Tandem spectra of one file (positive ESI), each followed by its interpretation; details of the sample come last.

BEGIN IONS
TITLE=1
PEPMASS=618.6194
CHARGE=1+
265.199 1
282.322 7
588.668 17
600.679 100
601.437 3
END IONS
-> Composition C41H80NO2+; not identified further. A better scan would help confirm this. Much of the strong signal is not assigned to this ion. Observed at 24.9 min.

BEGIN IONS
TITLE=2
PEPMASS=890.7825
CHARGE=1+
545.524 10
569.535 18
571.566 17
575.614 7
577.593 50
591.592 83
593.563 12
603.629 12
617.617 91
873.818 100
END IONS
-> Tentative composition C55H104NO7+. A better scan would help confirm this. Observed at 25.9 min.

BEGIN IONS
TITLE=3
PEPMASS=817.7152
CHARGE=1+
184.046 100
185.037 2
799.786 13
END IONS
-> Tentative composition C47H98N2O6P+. A better scan would help confirm this. Observed at 24.5 min.

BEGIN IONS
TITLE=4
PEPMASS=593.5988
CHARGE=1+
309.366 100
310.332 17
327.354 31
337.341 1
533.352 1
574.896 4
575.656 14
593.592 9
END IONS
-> Tentative composition C38H77N2O2+. A better scan would help confirm this. Much of the strong signal is not assigned to this ion. Observed at 24.1 min.

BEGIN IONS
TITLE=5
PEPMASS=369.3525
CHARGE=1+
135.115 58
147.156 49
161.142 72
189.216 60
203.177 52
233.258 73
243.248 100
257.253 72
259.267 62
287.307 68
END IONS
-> Tentative composition C27H45+. A better scan would help confirm this. Much of the strong signal is not assigned to this ion. Observed at 25.8 min.

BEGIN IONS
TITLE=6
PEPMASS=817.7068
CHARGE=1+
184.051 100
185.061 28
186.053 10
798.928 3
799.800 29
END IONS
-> Tentative composition C47H96N2O6P+. The selected precursor is its M+2 isotope peak. (p = 0.58). Observed at 24.2 min.

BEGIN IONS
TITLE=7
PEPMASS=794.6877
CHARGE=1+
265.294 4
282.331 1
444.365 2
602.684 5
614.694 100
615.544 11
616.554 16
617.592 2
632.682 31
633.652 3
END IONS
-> Composition C48H92NO7+; not identified further. A better scan would help confirm this. Observed at 24.4 min.

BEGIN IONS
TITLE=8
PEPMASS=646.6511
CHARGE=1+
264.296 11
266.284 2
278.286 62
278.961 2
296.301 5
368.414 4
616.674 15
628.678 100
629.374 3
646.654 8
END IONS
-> Tentative composition C43H84NO2+. A better scan would help confirm this. Much of the strong signal is not assigned to this ion. Observed at 25.6 min.

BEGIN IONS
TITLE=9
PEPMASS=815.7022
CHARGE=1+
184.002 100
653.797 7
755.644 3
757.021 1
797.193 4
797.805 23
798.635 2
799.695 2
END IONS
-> Probably SM 42:1;O2, C47H95N2O6P, as [M+H]+. A better scan would help confirm this. (p = 0.78). Observed at 24.7 min.
Annotated peaks: m/z 184.002 C3H7NO6P+

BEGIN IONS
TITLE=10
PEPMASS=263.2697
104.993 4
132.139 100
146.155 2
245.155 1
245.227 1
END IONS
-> Tentative composition C14H35N2O2+. (p = 0.74). Observed at 25.8 min.
Annotated peaks: m/z 132.139 C7H18NO+

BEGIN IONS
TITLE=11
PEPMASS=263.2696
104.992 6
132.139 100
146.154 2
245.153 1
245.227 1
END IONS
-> Tentative composition C14H35N2O2+. (p = 0.74). Observed at 24.9 min.
Annotated peaks: m/z 132.139 C7H18NO+

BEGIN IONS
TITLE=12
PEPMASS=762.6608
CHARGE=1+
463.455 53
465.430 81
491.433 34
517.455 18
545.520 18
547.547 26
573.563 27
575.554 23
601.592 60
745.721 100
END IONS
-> Tentative composition C47H88NO6+. A better scan would help confirm this. (p = 0.71). Observed at 25.5 min.
Annotated peaks: m/z 601.592 C41H77O2+; m/z 573.563 C39H73O2+; m/z 547.547 C37H71O2+; m/z 545.520 C36H67NO2+•; m/z 491.433 C28H59O6+; m/z 465.430 C30H57O3+

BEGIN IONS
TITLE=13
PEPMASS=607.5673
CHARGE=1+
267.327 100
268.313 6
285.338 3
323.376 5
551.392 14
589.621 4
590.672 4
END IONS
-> Composition C39H75O4+; not identified further. A better scan would help confirm this. Observed at 25.0 min.

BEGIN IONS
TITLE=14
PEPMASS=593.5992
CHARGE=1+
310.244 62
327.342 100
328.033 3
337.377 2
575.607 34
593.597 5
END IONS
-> Tentative composition C38H77N2O2+. Much of the strong signal is not assigned to this ion. Observed at 23.9 min.

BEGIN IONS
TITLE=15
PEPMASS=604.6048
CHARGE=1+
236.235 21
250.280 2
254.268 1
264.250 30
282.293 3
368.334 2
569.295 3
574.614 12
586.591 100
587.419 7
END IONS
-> Composition C40H78NO2+; not identified further. A better scan would help confirm this. Observed at 24.7 min.

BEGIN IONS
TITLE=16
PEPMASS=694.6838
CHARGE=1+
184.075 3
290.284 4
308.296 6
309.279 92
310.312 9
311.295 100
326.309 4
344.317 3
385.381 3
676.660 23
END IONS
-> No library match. Formula candidates: C43H88N3O3+ (score 0.43, explains 64%). Observed at 25.0 min.

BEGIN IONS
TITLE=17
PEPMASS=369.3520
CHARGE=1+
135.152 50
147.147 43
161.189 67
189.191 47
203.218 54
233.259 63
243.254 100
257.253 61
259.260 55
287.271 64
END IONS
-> Composition C27H45+; not identified further. A better scan would help confirm this. Observed at 25.3 min.

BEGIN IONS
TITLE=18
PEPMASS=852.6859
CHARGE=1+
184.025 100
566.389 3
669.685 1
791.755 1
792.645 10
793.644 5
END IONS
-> Tentative composition C50H95NO7P+. A better scan would help confirm this. Observed at 23.9 min.

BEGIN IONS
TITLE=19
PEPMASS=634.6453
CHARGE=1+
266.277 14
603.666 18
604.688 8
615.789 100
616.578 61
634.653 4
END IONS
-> Likely inorganic or metal-containing ion. (p = 0.80). Observed at 25.3 min.

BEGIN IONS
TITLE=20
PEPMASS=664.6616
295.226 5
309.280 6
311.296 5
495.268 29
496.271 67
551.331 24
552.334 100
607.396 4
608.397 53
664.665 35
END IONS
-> Tentative composition C43H86NO3+. Much of the strong signal is not assigned to this ion. Observed at 25.7 min.

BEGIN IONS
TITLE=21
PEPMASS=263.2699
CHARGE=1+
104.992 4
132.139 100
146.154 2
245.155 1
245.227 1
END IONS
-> Tentative composition C14H35N2O2+. (p = 0.74). Observed at 25.1 min.
Annotated peaks: m/z 132.139 C7H18NO+

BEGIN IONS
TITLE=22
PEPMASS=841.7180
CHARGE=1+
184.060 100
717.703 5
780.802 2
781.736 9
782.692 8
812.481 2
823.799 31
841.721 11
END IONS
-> Tentative composition C49H98N2O6P+. A better scan would help confirm this. Observed at 24.1 min.

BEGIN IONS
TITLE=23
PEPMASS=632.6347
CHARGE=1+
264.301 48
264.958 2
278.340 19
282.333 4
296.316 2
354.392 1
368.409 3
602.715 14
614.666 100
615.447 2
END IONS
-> Composition C42H82NO2+; not identified further. A better scan would help confirm this. Much of the strong signal is not assigned to this ion. Observed at 25.2 min.

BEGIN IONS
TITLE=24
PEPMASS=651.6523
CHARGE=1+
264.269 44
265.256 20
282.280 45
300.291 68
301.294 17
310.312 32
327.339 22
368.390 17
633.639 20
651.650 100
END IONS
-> Likely inorganic or metal-containing ion. A better scan would help confirm this. (p = 0.78). Observed at 24.0 min.

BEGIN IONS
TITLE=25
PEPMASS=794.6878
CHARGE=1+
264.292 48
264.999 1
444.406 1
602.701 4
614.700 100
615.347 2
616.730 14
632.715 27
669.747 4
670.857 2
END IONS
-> Composition C48H92NO7+; not identified further. A better scan would help confirm this. Much of the strong signal is not assigned to this ion. Observed at 24.5 min.

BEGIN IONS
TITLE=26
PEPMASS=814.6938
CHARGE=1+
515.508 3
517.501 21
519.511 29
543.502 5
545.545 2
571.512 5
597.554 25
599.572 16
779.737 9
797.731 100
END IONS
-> Composition C51H92NO6+; not identified further. A better scan would help confirm this. Much of the strong signal is not assigned to this ion. Observed at 25.7 min.

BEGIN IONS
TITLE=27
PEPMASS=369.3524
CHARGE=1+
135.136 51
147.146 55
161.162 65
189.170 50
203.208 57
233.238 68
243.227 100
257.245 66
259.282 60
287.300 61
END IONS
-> Composition C27H45+; not identified further. A better scan would help confirm this. Much of the strong signal is not assigned to this ion. Observed at 25.4 min.

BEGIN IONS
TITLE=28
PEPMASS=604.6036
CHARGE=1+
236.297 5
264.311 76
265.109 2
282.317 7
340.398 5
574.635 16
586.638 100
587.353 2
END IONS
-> Tentative composition C40H78NO2+. A better scan would help confirm this. Much of the strong signal is not assigned to this ion. Observed at 24.5 min.

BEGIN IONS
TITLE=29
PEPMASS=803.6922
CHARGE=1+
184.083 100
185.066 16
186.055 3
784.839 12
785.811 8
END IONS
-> Tentative composition C46H94N2O6P+. The selected precursor is its M+2 isotope peak. Observed at 23.9 min.

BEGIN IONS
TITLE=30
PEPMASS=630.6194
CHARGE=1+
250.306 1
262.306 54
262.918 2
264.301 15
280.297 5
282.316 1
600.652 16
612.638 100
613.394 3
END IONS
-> Composition C42H80NO2+; not identified further. A better scan would help confirm this. Much of the strong signal is not assigned to this ion. Observed at 24.6 min.

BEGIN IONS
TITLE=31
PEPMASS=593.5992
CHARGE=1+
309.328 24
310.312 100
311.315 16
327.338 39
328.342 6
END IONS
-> [M+H]+ of C38H76N2O2; probably CCCCCCCCCCCCCCCCCC(=O)NCCNC(=O)CCCCCCCCCCCCCCCCC or a near isomer. Class: Fatty Acyls. (p = 0.75). Observed at 23.9 min.
Annotated peaks: m/z 327.338 C20H43N2O+; m/z 310.312 C20H40NO+; m/z 309.328 C20H41N2+
Candidates for C38H76N2O2 [M+H]+, with the chance of each: CCCCCCCCCCCCCCCCCC(=O)NCCNC(=O)CCCCCCCCCCCCCCCCC: 0.75; not listed: 0.25

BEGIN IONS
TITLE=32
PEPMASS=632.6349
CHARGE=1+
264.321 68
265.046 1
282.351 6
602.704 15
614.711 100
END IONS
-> Tentative composition C42H82NO2+. A better scan would help confirm this. Much of the strong signal is not assigned to this ion. Observed at 25.3 min.

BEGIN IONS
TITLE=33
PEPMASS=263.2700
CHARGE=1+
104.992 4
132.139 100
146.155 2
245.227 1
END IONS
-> Tentative composition C14H35N2O2+. (p = 0.74). Observed at 25.4 min.
Annotated peaks: m/z 132.139 C7H18NO+

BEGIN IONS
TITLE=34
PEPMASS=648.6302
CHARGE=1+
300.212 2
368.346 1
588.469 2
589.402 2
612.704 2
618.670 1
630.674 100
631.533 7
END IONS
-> Composition C42H82NO3+; not identified further. A better scan would help confirm this. Much of the strong signal is not assigned to this ion. Observed at 24.6 min.

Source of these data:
Acquired on: LTQ Velos ETD
Run type: pooled QC
Method: LC-MS/MS lipidomics positive mode
Study: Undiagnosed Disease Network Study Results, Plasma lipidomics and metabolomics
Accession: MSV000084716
